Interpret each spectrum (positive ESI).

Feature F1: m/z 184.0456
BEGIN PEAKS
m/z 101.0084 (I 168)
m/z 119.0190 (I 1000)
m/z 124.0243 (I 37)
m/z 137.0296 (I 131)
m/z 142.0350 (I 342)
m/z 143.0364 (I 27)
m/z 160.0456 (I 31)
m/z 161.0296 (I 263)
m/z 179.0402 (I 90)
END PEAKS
Reads as magnesium adduct ion (MgC6H10NO4+). Confidence 0.63. Retention 35 s.

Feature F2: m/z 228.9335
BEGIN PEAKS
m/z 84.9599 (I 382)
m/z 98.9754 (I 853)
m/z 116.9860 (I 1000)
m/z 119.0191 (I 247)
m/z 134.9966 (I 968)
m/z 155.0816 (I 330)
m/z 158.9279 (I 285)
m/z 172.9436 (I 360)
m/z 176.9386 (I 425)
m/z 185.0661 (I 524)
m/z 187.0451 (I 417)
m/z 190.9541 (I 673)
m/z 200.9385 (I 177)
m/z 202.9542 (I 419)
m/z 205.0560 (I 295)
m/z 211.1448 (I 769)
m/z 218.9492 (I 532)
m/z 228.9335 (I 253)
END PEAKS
Reads as inorganic or metal-containing ion. Confidence 0.80. Retention 32 s.

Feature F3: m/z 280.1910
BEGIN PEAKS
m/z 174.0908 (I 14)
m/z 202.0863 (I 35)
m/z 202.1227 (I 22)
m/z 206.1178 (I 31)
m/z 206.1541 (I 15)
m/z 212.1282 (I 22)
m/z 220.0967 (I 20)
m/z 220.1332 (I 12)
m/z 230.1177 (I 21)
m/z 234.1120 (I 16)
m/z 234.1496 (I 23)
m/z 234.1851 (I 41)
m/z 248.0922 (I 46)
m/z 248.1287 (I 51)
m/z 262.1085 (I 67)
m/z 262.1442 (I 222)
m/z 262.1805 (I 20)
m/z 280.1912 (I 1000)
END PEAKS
Tentative composition C16H26NO3+. Retention 226 s.

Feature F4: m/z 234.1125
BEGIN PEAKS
m/z 83.0494 (I 45) <C5H7O+>
m/z 99.0442 (I 56) <C5H7O2+>
m/z 111.0442 (I 98) <C6H7O2+>
m/z 124.0758 (I 54) <C7H10NO+>
m/z 125.0600 (I 45) <C7H9O2+>
m/z 128.0708 (I 67) <C6H10NO2+>
m/z 142.0500 (I 48) <C6H8NO3+>
m/z 142.0864 (I 28) <C7H12NO2+>
m/z 152.0708 (I 28) <C8H10NO2+>
m/z 155.0705 (I 80) <C8H11O3+>
m/z 166.0866 (I 57) <C9H12NO2+>
m/z 170.0815 (I 75) <C8H12NO3+>
m/z 173.0813 (I 58)
m/z 184.0970 (I 44) <C9H14NO3+>
m/z 202.1075 (I 33)
m/z 216.0289 (I 34)
m/z 217.1076 (I 130)
m/z 234.1127 (I 1000) <precursor>
END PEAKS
Tentative composition C13H16NO3+. Confidence 0.84. Retention 92 s.

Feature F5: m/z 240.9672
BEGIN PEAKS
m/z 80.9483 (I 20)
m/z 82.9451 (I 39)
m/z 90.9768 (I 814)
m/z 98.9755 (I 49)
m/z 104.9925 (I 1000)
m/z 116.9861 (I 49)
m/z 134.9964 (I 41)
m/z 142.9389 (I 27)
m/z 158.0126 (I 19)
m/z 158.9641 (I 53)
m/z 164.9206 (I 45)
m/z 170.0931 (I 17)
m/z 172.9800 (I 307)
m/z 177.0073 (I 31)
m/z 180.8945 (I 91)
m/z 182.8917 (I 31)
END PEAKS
Reads as salt cluster ion (C4H5O6Na4+). Confidence 0.97. Retention 37 s.

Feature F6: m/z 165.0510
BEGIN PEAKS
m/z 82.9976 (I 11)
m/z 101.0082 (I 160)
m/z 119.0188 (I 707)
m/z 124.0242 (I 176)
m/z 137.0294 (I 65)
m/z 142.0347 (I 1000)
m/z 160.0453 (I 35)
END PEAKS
Reads as magnesium adduct ion (MgC6H9N2O2+). Confidence 0.94. Retention 33 s.

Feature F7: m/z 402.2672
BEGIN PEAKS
m/z 81.0702 (I 818) <C6H9+>
m/z 95.0857 (I 947) <C7H11+>
m/z 109.1014 (I 932) <C8H13+>
m/z 113.0421 (I 687) <C6H9S+>
m/z 115.0578 (I 1000) <C6H11S+>
m/z 121.1013 (I 573) <C9H13+>
m/z 123.1170 (I 697) <C9H15+>
m/z 145.0684 (I 650) <C7H13OS+>
m/z 154.1229 (I 576) <C9H16NO+>
m/z 186.1492 (I 876) <C10H20NO2+>
m/z 303.2320 (I 952) <C20H31O2+>
m/z 307.2637 (I 851) <C20H35O2+>
m/z 317.2480 (I 694) <C21H33O2+>
m/z 321.1890 (I 551) <C19H29O2S+>
m/z 321.2431 (I 819) <C20H33O3+>
m/z 335.2583 (I 824) <C21H35O3+>
m/z 353.2154 (I 660) <C20H33O3S+>
m/z 353.2693 (I 738) <C21H37O4+>
END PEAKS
Ion formula C21H40NO4S+; adduct and structure open. A better scan would help confirm this. Confidence 0.95. Retention 655 s.

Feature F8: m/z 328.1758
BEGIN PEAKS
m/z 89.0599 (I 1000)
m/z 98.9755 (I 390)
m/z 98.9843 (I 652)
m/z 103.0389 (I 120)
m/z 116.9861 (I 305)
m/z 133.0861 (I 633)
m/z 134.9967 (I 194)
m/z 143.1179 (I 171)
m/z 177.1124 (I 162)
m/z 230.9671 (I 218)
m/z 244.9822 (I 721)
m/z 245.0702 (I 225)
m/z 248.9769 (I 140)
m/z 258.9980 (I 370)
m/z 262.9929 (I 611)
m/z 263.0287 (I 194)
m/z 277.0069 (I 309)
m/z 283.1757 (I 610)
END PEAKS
Tentative composition C16H26NO6+. Some main peaks are unassigned, so the spectrum may be mixed. Retention 32 s.

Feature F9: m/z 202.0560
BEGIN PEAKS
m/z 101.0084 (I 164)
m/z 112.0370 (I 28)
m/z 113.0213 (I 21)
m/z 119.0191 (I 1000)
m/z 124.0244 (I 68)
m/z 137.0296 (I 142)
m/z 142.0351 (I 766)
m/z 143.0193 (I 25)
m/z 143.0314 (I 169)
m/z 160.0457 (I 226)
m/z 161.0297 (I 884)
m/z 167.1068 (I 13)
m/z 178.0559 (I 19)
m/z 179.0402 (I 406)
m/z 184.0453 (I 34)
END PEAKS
Losses from the precursor: C2H2O to 160.0457, C2H4O2 to 142.0351. Retention 36 s.

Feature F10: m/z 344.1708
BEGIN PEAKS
m/z 89.0599 (I 634) <C4H9O2+>
m/z 133.0859 (I 355) <C6H13O3+>
m/z 235.0965 (I 295) <C13H15O4+>
m/z 245.1172 (I 350) <C15H17O3+>
m/z 263.0916 (I 565) <C14H15O5+>
m/z 263.1277 (I 362) <C15H19O4+>
m/z 273.1120 (I 276) <C16H17O4+>
m/z 280.1548 (I 271) <C15H22NO4+>
m/z 281.1020 (I 519) <C14H17O6+>
m/z 291.0864 (I 563)
m/z 291.1227 (I 687) <C16H19O5+>
m/z 308.1138 (I 271)
m/z 309.0970 (I 1000)
m/z 309.1336 (I 832) <C16H21O6+>
m/z 326.1234 (I 330)
m/z 326.1595 (I 681) <C16H24NO6+>
m/z 327.1084 (I 777)
m/z 327.1463 (I 509)
END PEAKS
Ion formula C16H26NO7+; adduct and structure open. Confidence 0.99. Retention 196 s.

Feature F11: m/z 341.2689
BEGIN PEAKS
m/z 81.0701 (I 217) <C6H9+>
m/z 93.0700 (I 155) <C7H9+>
m/z 95.0856 (I 243) <C7H11+>
m/z 107.0856 (I 158) <C8H11+>
m/z 109.1013 (I 174) <C8H13+>
m/z 119.0856 (I 111) <C9H11+>
m/z 121.1013 (I 240) <C9H13+>
m/z 133.1013 (I 131) <C10H13+>
m/z 135.1169 (I 208) <C10H15+>
m/z 147.1170 (I 134) <C11H15+>
m/z 149.1327 (I 166) <C11H17+>
m/z 175.1482 (I 113) <C13H19+>
m/z 241.1954 (I 134) <C18H25+>
m/z 259.2060 (I 239) <C18H27O+>
m/z 277.2164 (I 1000) <C18H29O2+>
m/z 291.2318 (I 161) <C19H31O2+>
m/z 309.2426 (I 230) <C19H33O3+>
m/z 313.3217 (I 123)
END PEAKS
Ion C20H37O4+, likely [M+H]+ of C20H36O4; structure open. A better scan would help confirm this. Confidence 0.80. Retention 638 s.
Candidates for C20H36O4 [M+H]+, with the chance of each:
  dimethyl (E)-octadec-9-enedioate, COC(=O)CCCCCCCC=CCCCCCCCC(=O)OC 0.38
  none of these 0.62

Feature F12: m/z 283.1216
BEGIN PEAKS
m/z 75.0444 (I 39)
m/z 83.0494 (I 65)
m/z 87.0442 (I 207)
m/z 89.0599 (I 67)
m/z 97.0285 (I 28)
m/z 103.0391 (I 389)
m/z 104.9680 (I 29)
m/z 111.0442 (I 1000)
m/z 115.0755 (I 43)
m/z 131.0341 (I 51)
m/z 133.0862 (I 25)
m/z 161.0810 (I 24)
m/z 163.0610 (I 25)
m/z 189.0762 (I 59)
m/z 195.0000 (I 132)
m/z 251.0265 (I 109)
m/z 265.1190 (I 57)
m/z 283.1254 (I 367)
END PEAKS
By mass alone: 111.0442 C6H7O2+, 103.0391 C4H7O3+, 89.0599 C4H9O2+, 87.0442 C4H7O2+, 83.0494 C5H7O+. Candidate ion formulas, none certain: C11H23O6S+, score 0.23. Retention 44 s.

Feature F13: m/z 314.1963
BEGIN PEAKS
m/z 84.0810 (I 77) <C5H10N+>
m/z 86.0967 (I 79) <C5H12N+>
m/z 130.0864 (I 149) <C6H12NO2+>
m/z 201.1235 (I 129)
m/z 236.0915 (I 74)
m/z 240.1595 (I 93) <C13H22NO3+>
m/z 250.1069 (I 97)
m/z 261.1125 (I 106)
m/z 268.1911 (I 1000) <C15H26NO3+>
m/z 278.1042 (I 78)
m/z 279.0872 (I 134)
m/z 279.1245 (I 136)
m/z 296.1139 (I 176)
m/z 296.1503 (I 177)
m/z 296.1864 (I 223) <C16H26NO4+>
m/z 297.0981 (I 137)
m/z 297.1396 (I 174)
m/z 314.1961 (I 894) <precursor>
END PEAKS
Ion C16H28NO5+, likely [M+H]+ of C16H27NO5; structure open. Confidence 0.82. Retention 200 s.

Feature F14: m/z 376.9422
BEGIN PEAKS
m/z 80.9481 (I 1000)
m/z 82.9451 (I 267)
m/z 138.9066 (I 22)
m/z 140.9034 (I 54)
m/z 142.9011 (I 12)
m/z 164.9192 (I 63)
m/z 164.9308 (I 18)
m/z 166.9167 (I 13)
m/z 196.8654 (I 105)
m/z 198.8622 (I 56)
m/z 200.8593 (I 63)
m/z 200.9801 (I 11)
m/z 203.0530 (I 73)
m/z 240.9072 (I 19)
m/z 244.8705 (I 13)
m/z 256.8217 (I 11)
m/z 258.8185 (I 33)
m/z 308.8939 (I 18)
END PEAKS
Reads as inorganic or metal-containing ion. Confidence 0.65. Retention 38 s.

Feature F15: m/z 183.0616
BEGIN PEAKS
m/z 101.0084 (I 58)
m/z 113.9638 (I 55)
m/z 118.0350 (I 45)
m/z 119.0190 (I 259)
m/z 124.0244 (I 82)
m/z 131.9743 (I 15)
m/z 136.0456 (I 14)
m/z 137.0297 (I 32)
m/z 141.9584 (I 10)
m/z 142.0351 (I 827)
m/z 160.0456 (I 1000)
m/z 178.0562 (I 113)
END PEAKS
Reads as magnesium adduct ion (MgC6H11N2O3+). Confidence 0.91. Retention 34 s.

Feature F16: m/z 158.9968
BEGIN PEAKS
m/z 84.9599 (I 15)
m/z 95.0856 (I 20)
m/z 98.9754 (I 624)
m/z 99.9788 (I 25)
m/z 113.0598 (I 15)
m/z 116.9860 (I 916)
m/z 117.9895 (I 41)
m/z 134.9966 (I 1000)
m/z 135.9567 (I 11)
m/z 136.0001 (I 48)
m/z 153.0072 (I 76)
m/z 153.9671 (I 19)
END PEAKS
Reads as inorganic or metal-containing ion. Confidence 0.80. Retention 32 s.

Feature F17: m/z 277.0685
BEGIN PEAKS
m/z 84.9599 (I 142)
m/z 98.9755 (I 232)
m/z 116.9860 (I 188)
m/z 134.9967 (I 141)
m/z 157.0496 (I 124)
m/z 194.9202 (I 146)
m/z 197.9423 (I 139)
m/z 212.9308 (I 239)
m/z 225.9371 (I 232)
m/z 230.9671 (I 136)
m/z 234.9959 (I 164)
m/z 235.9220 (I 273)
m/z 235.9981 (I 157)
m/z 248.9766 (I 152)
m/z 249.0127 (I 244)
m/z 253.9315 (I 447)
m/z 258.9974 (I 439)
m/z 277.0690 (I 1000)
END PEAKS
By mass alone: 157.0496 C7H9O4+. Retention 33 s.

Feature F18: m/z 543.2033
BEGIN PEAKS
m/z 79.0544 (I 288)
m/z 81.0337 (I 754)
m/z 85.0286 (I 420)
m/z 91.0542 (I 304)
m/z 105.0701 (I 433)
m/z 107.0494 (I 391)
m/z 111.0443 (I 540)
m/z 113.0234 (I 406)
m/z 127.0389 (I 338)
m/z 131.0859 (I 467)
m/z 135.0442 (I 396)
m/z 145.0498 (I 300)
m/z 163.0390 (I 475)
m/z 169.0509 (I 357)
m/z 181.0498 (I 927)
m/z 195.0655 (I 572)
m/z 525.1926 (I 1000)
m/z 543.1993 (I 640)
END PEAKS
Losses from the precursor: H2O to 525.1926. By mass alone: 169.0509 C9H5N4+, 145.0498 C6H9O4+, 131.0859 C10H11+, 127.0389 C6H7O3+, 113.0234 C5H5O3+, 111.0443 C6H7O2+, 107.0494 C7H7O+, 105.0701 C8H9+, 91.0542 C7H7+, 85.0286 C4H5O2+, 81.0337 C5H5O+, 79.0544 C6H7+. Candidate ion formulas, none certain: C33H27N4O4+, score 0.14. Retention 143 s.

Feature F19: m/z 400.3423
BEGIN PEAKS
m/z 81.0701 (I 168) <C6H9+>
m/z 83.0859 (I 123) <C6H11+>
m/z 93.0701 (I 96) <C7H9+>
m/z 95.0857 (I 279) <C7H11+>
m/z 97.1013 (I 88) <C7H13+>
m/z 107.0857 (I 95) <C8H11+>
m/z 109.1015 (I 222) <C8H13+>
m/z 121.1015 (I 170) <C9H13+>
m/z 123.1169 (I 165) <C9H15+>
m/z 133.1012 (I 93) <C10H13+>
m/z 135.1170 (I 125) <C10H15+>
m/z 147.1170 (I 94) <C11H15+>
m/z 149.1326 (I 112) <C11H17+>
m/z 305.2835 (I 147) <C21H37O+>
m/z 333.2795 (I 1000) <C22H37O2+>
m/z 336.2598 (I 116)
m/z 351.2897 (I 536) <C22H39O3+>
m/z 365.3069 (I 183)
END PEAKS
Tentatively the lipid FA 22:2;O2 methyl ester (C23H42O4, [M+NH4]+). Confidence 0.50. Retention 676 s.

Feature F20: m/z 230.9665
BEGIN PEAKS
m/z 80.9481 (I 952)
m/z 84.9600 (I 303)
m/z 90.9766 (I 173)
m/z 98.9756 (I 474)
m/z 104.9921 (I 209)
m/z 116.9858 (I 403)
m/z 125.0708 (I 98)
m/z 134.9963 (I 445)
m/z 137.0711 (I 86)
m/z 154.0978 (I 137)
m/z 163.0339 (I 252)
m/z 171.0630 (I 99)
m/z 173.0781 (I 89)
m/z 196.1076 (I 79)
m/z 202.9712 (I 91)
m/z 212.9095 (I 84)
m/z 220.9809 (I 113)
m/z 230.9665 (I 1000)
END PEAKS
Unknown. Retention 36 s.

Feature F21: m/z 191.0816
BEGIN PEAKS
m/z 85.0651 (I 12)
m/z 105.0701 (I 10)
m/z 109.0285 (I 17)
m/z 113.0599 (I 26) <C6H9O2+>
m/z 117.0698 (I 14)
m/z 124.0477 (I 12)
m/z 128.0786 (I 10)
m/z 130.0652 (I 12)
m/z 131.0857 (I 17)
m/z 141.0547 (I 35)
m/z 145.1013 (I 25)
m/z 147.0555 (I 599) <C8H7N2O+>
m/z 149.0963 (I 14)
m/z 163.0861 (I 10)
m/z 173.0713 (I 537) <C10H9N2O+>
m/z 173.1075 (I 353)
m/z 174.0842 (I 12)
m/z 191.0820 (I 1000) <precursor>
END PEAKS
Ion C10H11N2O2+, likely [M+H]+ of C10H10N2O2; structure open. Confidence 0.86. Retention 225 s.
Candidates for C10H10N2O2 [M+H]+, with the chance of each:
  3-(2-Hydroxyethyl)quinazolin-4(3H)-one, O=c1c2ccccc2ncn1CCO 0.10
  2-[(1S)-1-hydroxyethyl]-1H-quinazolin-4-one, CC(O)c1nc(O)c2ccccc2n1 0.05
  none of these 0.85

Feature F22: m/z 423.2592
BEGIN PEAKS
m/z 79.0545 (I 371) <C6H7+>
m/z 81.0701 (I 643) <C6H9+>
m/z 85.0650 (I 998) <C5H9O+>
m/z 93.0700 (I 381) <C7H9+>
m/z 95.0856 (I 784) <C7H11+>
m/z 105.0700 (I 369) <C8H9+>
m/z 107.0857 (I 1000) <C8H11+>
m/z 125.0962 (I 655) <C8H13O+>
m/z 131.0857 (I 896) <C10H11+>
m/z 143.1069 (I 674) <C8H15O2+>
m/z 149.0965 (I 411) <C10H13O+>
m/z 159.0804 (I 451) <C11H11O+>
m/z 191.1067 (I 924) <C12H15O2+>
m/z 226.1075 (I 642)
m/z 351.2169 (I 451) <C20H31O5+>
m/z 391.1519 (I 394)
m/z 405.1695 (I 531)
m/z 406.1561 (I 402)
END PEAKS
Tentative composition C20H39O9+. Confidence 0.75. Retention 226 s.

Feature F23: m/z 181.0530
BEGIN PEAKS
m/z 75.0444 (I 67) <C3H7O2+>
m/z 85.0286 (I 26)
m/z 93.0702 (I 18)
m/z 98.9756 (I 28)
m/z 103.0391 (I 58) <C4H7O3+>
m/z 104.0290 (I 28)
m/z 107.0857 (I 26)
m/z 111.9686 (I 24)
m/z 116.9861 (I 40)
m/z 117.0547 (I 726) <C5H9O3+>
m/z 121.0319 (I 1000) <C4H9O2S+>
m/z 121.1013 (I 28)
m/z 134.9966 (I 42)
m/z 135.0808 (I 22)
m/z 135.1167 (I 28)
m/z 149.0266 (I 40) <C5H9O3S+>
m/z 163.0752 (I 18)
m/z 163.1116 (I 21)
END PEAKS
Ion C6H13O4S+, likely [M+H]+ of C6H12O4S; structure open. Confidence 0.80. Retention 108 s.

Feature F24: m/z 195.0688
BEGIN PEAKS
m/z 75.0444 (I 260) <C3H7O2+>
m/z 89.0235 (I 331) <C3H5O3+>
m/z 89.0599 (I 107) <C4H9O2+>
m/z 99.0442 (I 13)
m/z 103.0391 (I 97) <C4H7O3+>
m/z 110.0714 (I 19)
m/z 121.0497 (I 26)
m/z 123.0806 (I 15)
m/z 131.0704 (I 1000) <C6H11O3+>
m/z 133.0861 (I 25)
m/z 135.0474 (I 80) <C5H11O2S+>
m/z 135.0791 (I 12)
m/z 138.0663 (I 226)
m/z 149.0942 (I 16)
m/z 163.0397 (I 66)
m/z 167.0790 (I 181)
m/z 177.1019 (I 52)
m/z 195.0682 (I 111) <precursor>
END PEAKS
Ion C7H15O4S+, likely [M+H]+ of C7H14O4S; structure open. Confidence 0.82. Retention 139 s.

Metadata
Acquired on: Q Exactive
Preparation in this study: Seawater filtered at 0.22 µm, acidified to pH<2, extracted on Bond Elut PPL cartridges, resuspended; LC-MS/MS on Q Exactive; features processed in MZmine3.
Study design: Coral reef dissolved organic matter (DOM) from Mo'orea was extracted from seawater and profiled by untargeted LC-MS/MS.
Run type: standard
Method: Q Exactive LC-MS/MS, PPL extract
Title: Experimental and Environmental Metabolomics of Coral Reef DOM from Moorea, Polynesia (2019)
